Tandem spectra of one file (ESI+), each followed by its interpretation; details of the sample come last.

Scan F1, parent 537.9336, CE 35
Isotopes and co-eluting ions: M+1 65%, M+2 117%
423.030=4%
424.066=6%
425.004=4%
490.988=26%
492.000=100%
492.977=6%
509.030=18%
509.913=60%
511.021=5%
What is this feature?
Likely inorganic or metal-containing ion. This scan alone may not settle the call. Retention time: 9.4 min.

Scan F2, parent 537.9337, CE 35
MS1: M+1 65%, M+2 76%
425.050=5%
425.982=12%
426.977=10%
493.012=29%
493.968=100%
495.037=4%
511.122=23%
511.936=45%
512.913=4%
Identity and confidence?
Likely inorganic or metal-containing ion. This scan alone may not settle the call. Retention time: 9.4 min.

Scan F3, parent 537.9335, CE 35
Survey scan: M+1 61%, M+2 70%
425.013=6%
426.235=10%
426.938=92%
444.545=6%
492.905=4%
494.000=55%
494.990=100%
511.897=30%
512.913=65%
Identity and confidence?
Likely inorganic or metal-containing ion. This scan alone may not settle the call. Retention time: 9.7 min.

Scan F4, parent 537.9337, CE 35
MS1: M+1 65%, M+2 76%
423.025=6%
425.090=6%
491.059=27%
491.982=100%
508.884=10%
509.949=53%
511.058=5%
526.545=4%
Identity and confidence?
Likely inorganic or metal-containing ion. Retention time: 9.4 min.

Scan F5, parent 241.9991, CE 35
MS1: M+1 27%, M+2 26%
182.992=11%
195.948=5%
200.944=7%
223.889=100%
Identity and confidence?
Likely inorganic or metal-containing ion. This scan alone may not settle the call. Retention time: 9.8 min.

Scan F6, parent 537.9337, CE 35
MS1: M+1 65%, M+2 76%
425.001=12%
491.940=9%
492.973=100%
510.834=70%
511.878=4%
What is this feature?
Likely inorganic or metal-containing ion. Retention time: 9.4 min.

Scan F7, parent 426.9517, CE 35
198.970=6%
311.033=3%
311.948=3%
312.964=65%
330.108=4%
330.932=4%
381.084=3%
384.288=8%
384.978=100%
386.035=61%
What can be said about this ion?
Likely inorganic or metal-containing ion. This scan alone may not settle the call. Retention time: 9.5 min.

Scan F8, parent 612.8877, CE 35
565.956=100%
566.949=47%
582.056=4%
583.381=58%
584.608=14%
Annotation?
Likely inorganic or metal-containing ion. The spectrum may be mixed. Retention time: 9.7 min.

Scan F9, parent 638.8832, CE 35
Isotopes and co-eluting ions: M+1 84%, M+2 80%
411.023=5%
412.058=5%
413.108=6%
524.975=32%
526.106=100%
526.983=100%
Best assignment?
Likely inorganic or metal-containing ion. This scan alone may not settle the call. Retention time: 9.5 min.

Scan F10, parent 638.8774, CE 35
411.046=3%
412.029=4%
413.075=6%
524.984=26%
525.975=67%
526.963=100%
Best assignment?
Likely inorganic or metal-containing ion. This scan alone may not settle the call. The spectrum may be mixed. Retention time: 9.4 min.

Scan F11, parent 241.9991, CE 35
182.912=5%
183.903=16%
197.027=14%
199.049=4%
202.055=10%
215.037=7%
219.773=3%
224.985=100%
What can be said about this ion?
Likely inorganic or metal-containing ion. This scan alone may not settle the call. The spectrum may be mixed. Retention time: 9.4 min.

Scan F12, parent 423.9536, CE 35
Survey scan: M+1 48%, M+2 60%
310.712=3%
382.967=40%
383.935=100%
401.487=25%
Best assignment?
Likely inorganic or metal-containing ion. Retention time: 9.4 min.

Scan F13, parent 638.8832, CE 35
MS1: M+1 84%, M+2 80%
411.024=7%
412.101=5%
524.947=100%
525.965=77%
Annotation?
Likely inorganic or metal-containing ion. Retention time: 9.5 min.

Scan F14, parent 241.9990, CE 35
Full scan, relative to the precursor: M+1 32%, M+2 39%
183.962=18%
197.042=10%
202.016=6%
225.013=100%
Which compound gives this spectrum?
Likely inorganic or metal-containing ion. This scan alone may not settle the call. Retention time: 9.4 min.

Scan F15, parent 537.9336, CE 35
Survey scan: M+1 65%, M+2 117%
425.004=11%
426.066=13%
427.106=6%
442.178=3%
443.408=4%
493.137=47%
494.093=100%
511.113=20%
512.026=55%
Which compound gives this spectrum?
Likely inorganic or metal-containing ion. This scan alone may not settle the call. Retention time: 9.4 min.

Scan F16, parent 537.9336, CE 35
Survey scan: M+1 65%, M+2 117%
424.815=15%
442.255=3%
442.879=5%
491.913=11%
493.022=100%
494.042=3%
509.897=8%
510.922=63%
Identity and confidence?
Likely inorganic or metal-containing ion. This scan alone may not settle the call. Retention time: 9.5 min.

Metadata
Listed for the study as a whole: Petroselinum crispum, blank sample
Instrument: LTQ-FT (Thermo Fisher Scientific)
Run details: organism: Petroselinum crispum; cultivar: Paramount; treatment: cultivation shelf grown; tissue: root
Study: LC-MS analysis of parsley
Accession: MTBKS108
